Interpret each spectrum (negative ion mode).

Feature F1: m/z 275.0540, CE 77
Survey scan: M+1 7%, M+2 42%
• 59.0139 — 48 [C2H3O2-],
• 59.9141 — 7,
• 61.9884 — 13,
• 62.0409 — 8,
• 71.0138 — 56 [C3H3O2-],
• 89.0244 — 100 [C3H5O3-],
• 95.1293 — 7,
• 101.0244 — 38 [C4H5O3-],
• 113.0246 — 15 [C5H5O3-],
• 119.0351 — 11 [C4H7O4-],
• 131.0352 — 25 [C5H7O4-],
• 149.0456 — 31 [C5H9O5-],
• 163.8326 — 8,
• 192.9586 — 13
Call: Tentative composition C8H16ClO8-. It comes off at 5.9 min.

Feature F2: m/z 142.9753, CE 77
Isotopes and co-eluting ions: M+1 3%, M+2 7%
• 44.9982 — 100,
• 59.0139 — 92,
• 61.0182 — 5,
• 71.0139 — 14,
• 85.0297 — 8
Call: Likely salt cluster ion: C3H4O4K-. It comes off at 6.0 min.

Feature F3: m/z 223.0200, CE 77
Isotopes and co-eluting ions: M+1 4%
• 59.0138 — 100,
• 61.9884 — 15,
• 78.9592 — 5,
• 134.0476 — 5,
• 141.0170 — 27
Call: Likely salt cluster ion: C6H9O6Na2-. It comes off at 5.9 min.

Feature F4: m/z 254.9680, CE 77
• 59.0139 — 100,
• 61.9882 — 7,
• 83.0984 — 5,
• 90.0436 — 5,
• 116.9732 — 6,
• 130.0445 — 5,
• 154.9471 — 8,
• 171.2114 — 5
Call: Likely salt cluster ion: C6H9O6K2-. A better scan would help confirm this. The spectrum may be mixed. It comes off at 6.1 min.

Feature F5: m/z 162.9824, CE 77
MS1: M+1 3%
• 61.9884 — 22,
• 68.0256 — 8,
• 68.9959 — 4 [CF3-],
• 118.9927 — 100 [C2F5-],
• 119.0506 — 8
Call: Tentative composition C3F5O2-. It comes off at 5.9 min.

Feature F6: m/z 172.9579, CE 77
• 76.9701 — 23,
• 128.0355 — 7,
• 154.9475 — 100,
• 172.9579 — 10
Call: Likely inorganic or metal-containing ion. It comes off at 6.1 min.

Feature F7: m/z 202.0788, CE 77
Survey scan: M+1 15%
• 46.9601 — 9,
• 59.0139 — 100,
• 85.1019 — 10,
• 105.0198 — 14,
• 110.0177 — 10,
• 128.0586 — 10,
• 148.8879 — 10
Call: No formula scored well. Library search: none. It comes off at 6.0 min.

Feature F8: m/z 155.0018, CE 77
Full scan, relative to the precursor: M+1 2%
• 41.9986 — 5,
• 59.0139 — 100 [C2H3O2-],
• 72.9933 — 7 [C2HO3-],
• 76.9702 — 8 [CHO2S-],
• 93.0459 — 4,
• 109.0408 — 11,
• 143.0477 — 4
Call: Tentative composition C3H7O5S-. A better scan would help confirm this. It comes off at 6.1 min.

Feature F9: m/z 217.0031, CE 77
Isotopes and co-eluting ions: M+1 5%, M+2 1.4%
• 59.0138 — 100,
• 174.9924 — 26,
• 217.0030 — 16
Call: Mass differences fit C2H2O to 174.9924. Small ions: 59.0138 C2H3O2-. Ranked ion formulas (unconfirmed): C4H11O6P2- (52% of fragment height). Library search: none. It comes off at 5.9 min.

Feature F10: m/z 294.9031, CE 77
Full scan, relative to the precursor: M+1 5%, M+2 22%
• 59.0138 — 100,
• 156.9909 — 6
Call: Likely salt cluster ion: C4H6O8ClK2-. It comes off at 6.1 min.

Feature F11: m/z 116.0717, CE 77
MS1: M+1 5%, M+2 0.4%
• 41.9985 — 12 [CNO-],
• 55.0190 — 4 [C3H3O-],
• 72.0455 — 14 [C3H6NO-],
• 73.0295 — 54 [C3H5O2-],
• 98.0247 — 24,
• 99.0088 — 3,
• 116.0718 — 100 [C5H10NO2- precursor]
Call: Ion C5H10NO2-, likely [M-H]- of C5H11NO2; structure open. Class: Carboxylic acids and derivatives. It comes off at 5.9 min.

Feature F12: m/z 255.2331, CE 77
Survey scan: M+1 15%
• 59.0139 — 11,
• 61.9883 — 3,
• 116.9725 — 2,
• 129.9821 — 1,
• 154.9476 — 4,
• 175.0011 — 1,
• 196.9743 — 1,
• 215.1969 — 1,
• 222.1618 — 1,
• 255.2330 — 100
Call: Tentative composition C16H31O2-. It comes off at 6.1 min.

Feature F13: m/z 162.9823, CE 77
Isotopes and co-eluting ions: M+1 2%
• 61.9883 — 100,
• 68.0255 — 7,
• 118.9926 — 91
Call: Tentative composition C3F5O2-. Some main peaks are unassigned, so the spectrum may be mixed. It comes off at 6.1 min.

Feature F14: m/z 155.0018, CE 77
• 59.0139 — 100 [C2H3O2-],
• 67.0801 — 5,
• 109.0409 — 31,
• 137.0358 — 5
Call: Tentative composition C3H7O5S-. A better scan would help confirm this. It comes off at 6.0 min.

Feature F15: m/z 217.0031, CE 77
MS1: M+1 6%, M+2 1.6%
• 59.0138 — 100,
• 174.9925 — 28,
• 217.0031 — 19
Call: Mass differences fit C2H2O to 174.9925. Small ions: 59.0138 C2H3O2-. No formula scored well. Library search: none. It comes off at 6.1 min.

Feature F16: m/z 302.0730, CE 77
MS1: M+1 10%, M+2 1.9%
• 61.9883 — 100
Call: Tentative composition C8H16NO11-. This ion alone may not settle the call. It comes off at 5.9 min.

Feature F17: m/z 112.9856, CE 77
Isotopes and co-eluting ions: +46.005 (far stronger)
• 68.9958 — 100 [CF3-],
• 85.0296 — 5,
• 112.9857 — 14 [C2F3O2- precursor]
Call: [M-H]- of C2HF3O2, probably Trifluoroacetic acid, O=C(O)C(F)(F)F. Class: Carboxylic acids and derivatives. It comes off at 5.9 min.
Structure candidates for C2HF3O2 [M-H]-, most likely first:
Trifluoroacetic acid, O=C(O)C(F)(F)F, p=0.82
not listed, p=0.18

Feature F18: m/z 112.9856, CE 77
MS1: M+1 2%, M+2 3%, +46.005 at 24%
• 68.9958 — 100 [CF3-],
• 112.9856 — 14 [C2F3O2- precursor]
Call: [M-H]- of C2HF3O2, probably Trifluoroacetic acid, O=C(O)C(F)(F)F. Class: Carboxylic acids and derivatives. It comes off at 6.1 min.
Structure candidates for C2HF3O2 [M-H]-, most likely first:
Trifluoroacetic acid, O=C(O)C(F)(F)F, p=0.82
not listed, p=0.18

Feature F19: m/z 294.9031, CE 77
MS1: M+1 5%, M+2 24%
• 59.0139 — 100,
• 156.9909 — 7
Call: Likely salt cluster ion: C4H6O8ClK2-. It comes off at 5.9 min.

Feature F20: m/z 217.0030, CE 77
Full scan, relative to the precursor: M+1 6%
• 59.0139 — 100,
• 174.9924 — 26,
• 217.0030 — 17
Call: Mass differences fit C2H2O to 174.9924. Small ions: 59.0139 C2H3O2-. No formula scored well. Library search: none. It comes off at 6.0 min.

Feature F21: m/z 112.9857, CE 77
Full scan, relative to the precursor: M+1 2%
• 68.9958 — 100 [CF3-],
• 112.9856 — 16 [C2F3O2- precursor]
Call: [M-H]- of C2HF3O2, probably Trifluoroacetic acid, O=C(O)C(F)(F)F. Class: Carboxylic acids and derivatives. It comes off at 5.9 min.
Structure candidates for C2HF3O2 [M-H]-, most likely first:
Trifluoroacetic acid, O=C(O)C(F)(F)F, p=0.82
not listed, p=0.18

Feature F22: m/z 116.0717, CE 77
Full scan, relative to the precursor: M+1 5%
• 41.9515 — 1,
• 59.0139 — 2 [C2H3O2-],
• 72.0456 — 1 [C3H6NO-],
• 98.0249 — 1,
• 116.0719 — 100 [C5H10NO2- precursor]
Call: Ion C5H10NO2-, likely [M-H]- of C5H11NO2; structure open. It comes off at 5.9 min.

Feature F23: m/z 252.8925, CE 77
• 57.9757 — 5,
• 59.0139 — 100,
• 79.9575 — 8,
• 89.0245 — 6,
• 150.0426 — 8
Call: No formula scored well. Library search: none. It comes off at 5.9 min.

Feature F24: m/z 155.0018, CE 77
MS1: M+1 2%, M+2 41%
• 59.0138 — 100 [C2H3O2-],
• 72.9931 — 28 [C2HO3-],
• 76.9701 — 9 [CHO2S-],
• 109.0406 — 19
Call: Tentative composition C3H7O5S-. A better scan would help confirm this. It comes off at 5.9 min.

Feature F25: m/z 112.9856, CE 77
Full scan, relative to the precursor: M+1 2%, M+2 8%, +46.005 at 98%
• 68.9958 — 100 [CF3-],
• 112.9857 — 17 [C2F3O2- precursor]
Call: [M-H]- of C2HF3O2, probably Trifluoroacetic acid, O=C(O)C(F)(F)F. Class: Carboxylic acids and derivatives. It comes off at 6.0 min.
Structure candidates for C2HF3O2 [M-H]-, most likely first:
Trifluoroacetic acid, O=C(O)C(F)(F)F, p=0.82
not listed, p=0.18

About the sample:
Organism: Mus musculus
Acquired on: Thermo orbitrap exploris 240
Preparation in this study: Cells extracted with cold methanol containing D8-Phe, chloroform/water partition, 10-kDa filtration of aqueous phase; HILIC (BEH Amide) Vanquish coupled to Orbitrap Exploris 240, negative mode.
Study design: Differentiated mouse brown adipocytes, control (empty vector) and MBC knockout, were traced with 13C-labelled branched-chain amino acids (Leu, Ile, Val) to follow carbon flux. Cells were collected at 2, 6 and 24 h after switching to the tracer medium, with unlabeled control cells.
Sample metadata: treatment: unlabeled BCAA; material: differentiated brown adipocytes; genotype: control (empty vector); chromatography: HILIC; ACQUITY UPLC BEH Amide (100 × 2.1mm, 1.7um)
Project: 13C BCAA tracing in differentiated brown adipocyte
